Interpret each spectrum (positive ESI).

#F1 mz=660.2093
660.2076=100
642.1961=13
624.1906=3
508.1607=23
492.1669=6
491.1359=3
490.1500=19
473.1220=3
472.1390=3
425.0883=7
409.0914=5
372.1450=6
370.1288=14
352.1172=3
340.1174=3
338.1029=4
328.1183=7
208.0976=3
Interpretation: Mass differences fit 2 H2O to 624.1906. Ranked ion formulas (unconfirmed): C30H37F3NO10S+, score 0.67; C35H34NO12+, score 0.29. Under C30H37F3NO10S+: fragment formulas: 642.1961 C30H35F3NO9S+, 624.1906 C30H33F3NO8S+, 473.1220 C22H24F3O6S+. Retention 115 s.

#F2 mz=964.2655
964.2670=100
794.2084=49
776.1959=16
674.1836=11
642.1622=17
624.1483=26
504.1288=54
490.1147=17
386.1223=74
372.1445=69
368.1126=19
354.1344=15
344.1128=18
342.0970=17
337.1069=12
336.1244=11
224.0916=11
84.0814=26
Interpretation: Small ions: 84.0814 C5H10N+. Retention 115 s.

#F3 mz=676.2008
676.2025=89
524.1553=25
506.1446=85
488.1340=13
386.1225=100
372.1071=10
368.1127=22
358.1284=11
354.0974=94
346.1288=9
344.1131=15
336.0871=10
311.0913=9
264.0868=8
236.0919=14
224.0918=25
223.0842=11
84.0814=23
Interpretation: Ranked ion formulas (unconfirmed): C28H39NO16P+, score 0.57; C35H34NO13+, score 0.33. Under C28H39NO16P+: fragment formulas: 488.1340 C20H27NO11P+, 354.0974 C19H16NO6+, 346.1288 C18H20NO6+, 344.1131 C18H18NO6+, 336.0871 C19H14NO5+, 311.0913 C18H15O5+, 264.0868 C13H14NO5+, 236.0919 C12H14NO4+, 224.0918 C11H14NO4+, 84.0814 C5H10N+. Retention 115 s.

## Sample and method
Species: Pinus banksiana
Mass spectrometer: Orbitrap Fusion
Material: flower
Setting: botanical garden, adult live plants
Study: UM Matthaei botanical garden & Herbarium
Tags: Plant peptides
Repository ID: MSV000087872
